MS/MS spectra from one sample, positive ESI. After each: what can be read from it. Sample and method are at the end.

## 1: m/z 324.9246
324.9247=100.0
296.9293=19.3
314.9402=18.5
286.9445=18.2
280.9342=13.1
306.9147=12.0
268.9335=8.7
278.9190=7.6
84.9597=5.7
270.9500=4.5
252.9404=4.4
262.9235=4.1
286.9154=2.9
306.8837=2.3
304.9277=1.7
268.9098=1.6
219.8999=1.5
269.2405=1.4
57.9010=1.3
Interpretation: Likely inorganic or metal-containing ion. tR 42 s.

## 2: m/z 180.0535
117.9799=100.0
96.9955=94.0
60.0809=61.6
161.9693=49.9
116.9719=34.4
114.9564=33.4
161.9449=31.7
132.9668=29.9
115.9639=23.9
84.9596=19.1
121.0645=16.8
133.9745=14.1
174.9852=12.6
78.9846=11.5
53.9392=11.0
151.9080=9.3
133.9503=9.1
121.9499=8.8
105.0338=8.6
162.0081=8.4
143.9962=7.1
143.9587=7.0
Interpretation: Small ions: 60.0809 C3H10N+. tR 48 s.

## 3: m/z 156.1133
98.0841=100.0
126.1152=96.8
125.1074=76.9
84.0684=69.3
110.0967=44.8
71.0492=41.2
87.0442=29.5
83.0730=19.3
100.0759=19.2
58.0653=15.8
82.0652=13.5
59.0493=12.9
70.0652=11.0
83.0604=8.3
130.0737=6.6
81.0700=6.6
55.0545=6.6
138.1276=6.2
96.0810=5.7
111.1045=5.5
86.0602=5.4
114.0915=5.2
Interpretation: Likely formula C7H13N3O ([M+H]+, ion C7H14N3O+). tR 65 s.
Assigned peaks: 55.0545 C4H7+; 58.0653 C3H8N+ loss of C4H6N2O; 59.0493 C3H7O+ loss of C4H7N3; 70.0652 C4H8N+ loss of C3H6N2O; 71.0492 C4H7O+ loss of C3H7N3; 81.0700 C6H9+ loss of CH5N3O; 82.0652 C5H8N+ loss of C2H6N2O; 83.0604 C4H7N2+ loss of C3H7NO; 86.0602 C4H8NO+ loss of C3H6N2; 96.0810 C6H10N+ loss of CH4N2O; 100.0759 C5H10NO+ loss of C2H4N2; 114.0915 C6H12NO+ loss of CH2N2
Candidates for C7H13N3O [M+H]+, with the chance of each: 3-methyl-8-nitroso-3,8-diazabicyclo[3.2.1]octane, CN1CC2CCC(C1)N2N=O: 0.18; 8-methyl-3-nitroso-3,8-diazabicyclo[3.2.1]octane, CN1C2CCC1CN(N=O)C2: 0.12; [3-methyl-2-(nitrosomethyl)pyrrolidin-1-yl]methanimine, CC1CCN(C=N)C1CN=O: 0.08; 1-cyclopropyl-4-nitrosopiperazine, O=NN1CCN(C2CC2)CC1: 0.07; none of these: 0.55

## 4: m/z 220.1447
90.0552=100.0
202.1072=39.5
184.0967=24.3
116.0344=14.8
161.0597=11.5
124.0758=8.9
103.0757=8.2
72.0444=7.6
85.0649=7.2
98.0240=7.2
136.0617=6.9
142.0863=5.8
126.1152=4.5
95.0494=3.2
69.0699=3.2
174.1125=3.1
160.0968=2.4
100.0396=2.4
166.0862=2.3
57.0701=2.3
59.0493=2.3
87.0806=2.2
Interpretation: Small ions: 72.0444 C3H6NO+. tR 156 s.

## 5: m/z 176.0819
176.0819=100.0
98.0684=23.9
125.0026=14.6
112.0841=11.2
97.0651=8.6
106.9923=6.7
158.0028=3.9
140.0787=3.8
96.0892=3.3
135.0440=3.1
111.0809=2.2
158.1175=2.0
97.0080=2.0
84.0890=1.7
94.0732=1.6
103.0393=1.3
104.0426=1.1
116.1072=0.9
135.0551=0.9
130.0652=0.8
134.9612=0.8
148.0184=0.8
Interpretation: Small ions: 111.0809 C7H11O+, 97.0651 C6H9O+. tR 156 s.

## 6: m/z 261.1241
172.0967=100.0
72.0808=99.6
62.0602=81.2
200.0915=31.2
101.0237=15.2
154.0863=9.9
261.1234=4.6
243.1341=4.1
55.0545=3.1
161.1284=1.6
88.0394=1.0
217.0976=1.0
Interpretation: Best ion formula, uncertain: C14H17N2O3+. tR 161 s.
Assigned peaks: 62.0602 C2H8NO+; 72.0808 C4H10N+; 101.0237 C4H5O3+; 154.0863 C8H12NO2+; 172.0967 C8H14NO3+ loss of C6H3N; 261.1234 C14H17N2O3+ (precursor)

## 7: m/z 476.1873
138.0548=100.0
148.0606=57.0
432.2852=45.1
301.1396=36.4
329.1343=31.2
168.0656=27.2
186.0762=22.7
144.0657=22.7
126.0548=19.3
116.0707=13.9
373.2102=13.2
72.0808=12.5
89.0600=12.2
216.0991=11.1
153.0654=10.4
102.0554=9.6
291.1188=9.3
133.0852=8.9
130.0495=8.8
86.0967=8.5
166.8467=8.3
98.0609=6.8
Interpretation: [M+H]+ of C19H29N3O11; a weak lead is (anNAM)-Ae, CC(=O)NC1C2OCC(O2)C(O)C1OC(C)C(=O)NC(C)C(=O)NC(CCC(=O)O)C(=O)O or something close to it. Class: Carboxylic acids and derivatives. tR 166 s.
Assigned peaks: 72.0808 C4H10N+; 86.0967 C5H12N+; 89.0600 C4H9O2+; 98.0609 C5H8NO+; 102.0554 C4H8NO2+; 116.0707 C5H10NO2+; 126.0548 C6H8NO2+; 130.0495 C5H8NO3+; 133.0852 C6H13O3+; 138.0548 C7H8NO2+; 144.0657 C6H10NO3+; 148.0606 C5H10NO4+; 153.0654 C7H9N2O2+; 168.0656 C8H10NO3+; 186.0762 C8H12NO4+; 291.1188 C11H19N2O7+; 301.1396 C13H21N2O6+; 329.1343 C14H21N2O7+
Candidates, with the chance of each: (anNAM)-Ae, CC(=O)NC1C2OCC(O2)C(O)C1OC(C)C(=O)NC(C)C(=O)NC(CCC(=O)O)C(=O)O as [M+H]+: 0.55; CC(=O)NC1C(O)OC(CO)C(O)C1OC(C)C(=O)NC(C)C(=O)NC(CCC(=O)O)C(=O)O as [M+H-H2O]+: 0.16; none of these: 0.29

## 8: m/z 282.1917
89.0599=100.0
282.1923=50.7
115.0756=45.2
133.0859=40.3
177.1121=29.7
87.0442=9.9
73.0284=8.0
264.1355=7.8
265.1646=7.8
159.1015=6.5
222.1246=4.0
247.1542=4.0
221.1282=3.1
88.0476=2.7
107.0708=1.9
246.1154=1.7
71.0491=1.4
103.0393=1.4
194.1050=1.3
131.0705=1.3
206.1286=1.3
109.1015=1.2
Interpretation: Likely 18-Crown-6, C1COCCOCCOCCOCCOCCO1 (C12H24O6, [M+NH4]+). Class: Organooxygen compounds. tR 201 s.
Assigned peaks: 73.0284 C3H5O2+; 87.0442 C4H7O2+; 89.0599 C4H9O2+; 115.0756 C6H11O2+; 133.0859 C6H13O3+; 177.1121 C8H17O4+; 265.1646 C12H25O6+ loss of NH3; 282.1923 C12H28NO6+ (precursor)
Candidates for C12H24O6 [M+NH4]+, with the chance of each: 18-Crown-6, C1COCCOCCOCCOCCOCCO1: 0.77; none of these: 0.23

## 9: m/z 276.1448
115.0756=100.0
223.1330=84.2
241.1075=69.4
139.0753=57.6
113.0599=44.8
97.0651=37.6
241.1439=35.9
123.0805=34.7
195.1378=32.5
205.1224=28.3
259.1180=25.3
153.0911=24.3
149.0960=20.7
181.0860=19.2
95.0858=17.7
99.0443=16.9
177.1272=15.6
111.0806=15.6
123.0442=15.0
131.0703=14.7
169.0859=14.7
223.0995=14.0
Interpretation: Likely formula C12H18O6 ([M+NH4]+, ion C12H22NO6+). tR 216 s.
Assigned peaks: 95.0858 C7H11+; 97.0651 C6H9O+; 99.0443 C5H7O2+; 111.0806 C7H11O+; 113.0599 C6H9O2+; 115.0756 C6H11O2+; 123.0442 C7H7O2+; 123.0805 C8H11O+; 131.0703 C6H11O3+; 139.0753 C8H11O2+; 149.0960 C10H13O+; 153.0911 C9H13O2+; 169.0859 C9H13O3+; 181.0860 C10H13O3+ loss of C2H9NO3; 241.1075 C12H17O5+ loss of H2O + NH3; 259.1180 C12H19O6+ loss of NH3

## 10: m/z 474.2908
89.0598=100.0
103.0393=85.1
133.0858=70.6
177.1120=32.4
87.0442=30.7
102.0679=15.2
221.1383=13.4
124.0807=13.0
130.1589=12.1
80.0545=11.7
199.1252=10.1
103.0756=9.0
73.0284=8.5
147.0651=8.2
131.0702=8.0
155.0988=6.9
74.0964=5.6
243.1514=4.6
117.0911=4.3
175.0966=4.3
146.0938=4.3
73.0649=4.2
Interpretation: Best ion formula, uncertain: C20H44NO11+. tR 243 s.
Assigned peaks: 73.0284 C3H5O2+; 73.0649 C4H9O+; 87.0442 C4H7O2+; 89.0598 C4H9O2+; 103.0393 C4H7O3+; 103.0756 C5H11O2+; 117.0911 C6H13O2+; 131.0702 C6H11O3+; 133.0858 C6H13O3+; 147.0651 C6H11O4+; 175.0966 C8H15O4+; 177.1120 C8H17O4+; 221.1383 C10H21O5+

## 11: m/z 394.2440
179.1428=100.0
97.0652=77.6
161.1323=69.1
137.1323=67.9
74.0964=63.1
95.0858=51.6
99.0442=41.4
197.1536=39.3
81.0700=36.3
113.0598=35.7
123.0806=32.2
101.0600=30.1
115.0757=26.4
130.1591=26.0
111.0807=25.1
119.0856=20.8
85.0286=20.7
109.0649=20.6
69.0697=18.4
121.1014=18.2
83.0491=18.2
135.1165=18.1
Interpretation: Best ion formula, uncertain: C18H36NO8+. tR 282 s.
Assigned peaks: 69.0697 C5H9+; 74.0964 C4H12N+; 81.0700 C6H9+; 83.0491 C5H7O+; 85.0286 C4H5O2+; 95.0858 C7H11+; 97.0652 C6H9O+; 99.0442 C5H7O2+; 101.0600 C5H9O2+; 109.0649 C7H9O+; 111.0807 C7H11O+; 113.0598 C6H9O2+; 115.0757 C6H11O2+; 119.0856 C9H11+; 121.1014 C9H13+; 123.0806 C8H11O+; 130.1591 C8H20N+; 135.1165 C10H15+; 137.1323 C10H17+; 161.1323 C12H17+; 179.1428 C12H19O+; 197.1536 C12H21O2+

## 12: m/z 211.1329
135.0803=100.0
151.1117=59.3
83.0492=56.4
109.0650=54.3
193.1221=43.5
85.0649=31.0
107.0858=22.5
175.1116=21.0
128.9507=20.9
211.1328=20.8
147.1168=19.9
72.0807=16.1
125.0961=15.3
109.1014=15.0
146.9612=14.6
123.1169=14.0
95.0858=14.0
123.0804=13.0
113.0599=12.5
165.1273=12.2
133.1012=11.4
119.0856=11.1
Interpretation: Likely formula C12H18O3 ([M+H]+, ion C12H19O3+). tR 300 s.
Assigned peaks: 83.0492 C5H7O+; 85.0649 C5H9O+; 95.0858 C7H11+; 107.0858 C8H11+; 109.0650 C7H9O+; 109.1014 C8H13+; 113.0599 C6H9O2+ loss of C6H10O; 119.0856 C9H11+ loss of C3H8O3; 123.0804 C8H11O+ loss of C4H8O2; 123.1169 C9H15+ loss of C3H4O3; 125.0961 C8H13O+ loss of C4H6O2; 133.1012 C10H13+ loss of C2H6O3; 135.0803 C9H11O+ loss of C3H8O2; 147.1168 C11H15+ loss of CH2O2 + H2O; 151.1117 C10H15O+ loss of C2H4O2; 165.1273 C11H17O+ loss of CH2O2; 175.1116 C12H15O+ loss of 2 H2O; 193.1221 C12H17O2+ loss of H2O; 211.1328 C12H19O3+ (precursor)

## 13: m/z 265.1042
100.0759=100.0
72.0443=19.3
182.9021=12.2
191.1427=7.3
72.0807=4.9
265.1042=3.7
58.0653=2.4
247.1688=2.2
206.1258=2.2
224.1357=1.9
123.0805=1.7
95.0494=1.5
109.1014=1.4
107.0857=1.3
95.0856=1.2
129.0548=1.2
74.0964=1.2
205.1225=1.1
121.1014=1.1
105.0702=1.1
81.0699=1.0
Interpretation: Small ions: 100.0759 C5H10NO+, 72.0443 C3H6NO+. Formula candidates: C10H21N2O2S2+ 0.12. tR 379 s.

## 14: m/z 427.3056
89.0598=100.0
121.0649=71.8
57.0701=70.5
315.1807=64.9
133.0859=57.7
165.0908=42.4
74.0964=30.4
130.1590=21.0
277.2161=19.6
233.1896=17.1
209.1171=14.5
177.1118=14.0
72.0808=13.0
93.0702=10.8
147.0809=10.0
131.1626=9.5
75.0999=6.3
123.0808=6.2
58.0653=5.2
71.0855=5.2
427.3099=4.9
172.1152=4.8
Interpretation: Likely CC(C)(C)CC(C)(C)c1ccc(OCCOCCOCCOCCOCCO)cc1 (C24H42O6, [M+H]+). Class: Benzene and substituted derivatives. tR 450 s.
Assigned peaks: 57.0701 C4H9+ from *C(C)(C)C; 71.0855 C5H11+ from *CC(C)(C)C; 93.0702 C7H9+; 121.0649 C8H9O+; 123.0808 C8H11O+; 147.0809 C10H11O+; 165.0908 C10H13O2+; 209.1171 C12H17O3+; 233.1896 C16H25O+ from *CCOc1ccc(C(C)(C)CC(C)(C)C)cc1; 277.2161 C18H29O2+ from *CCOCCOc1ccc(C(C)(C)CC(C)(C)C)cc1; 315.1807 C16H27O6+ from *c1ccc(OCCOCCOCCOCCOCCO)cc1; 427.3099 C24H43O6+ (precursor)
Candidates for C24H42O6 [M+H]+, with the chance of each: CC(C)(C)CC(C)(C)c1ccc(OCCOCCOCCOCCOCCO)cc1: 0.71; none of these: 0.29

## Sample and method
Source given for the study: Cyanobacteria
Instrument: Q Exactive
Study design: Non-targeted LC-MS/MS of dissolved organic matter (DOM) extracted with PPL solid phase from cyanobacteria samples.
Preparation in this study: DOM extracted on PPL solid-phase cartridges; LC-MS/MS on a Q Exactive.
Material: dissolved organic matter PPL extract
Extract: PPL solid phase extraction
Dataset: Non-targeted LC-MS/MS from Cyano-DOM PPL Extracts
Tags: DOM, Cyanobacteria, Non-Targted MS/MS, Environmental Metabolomics
MassIVE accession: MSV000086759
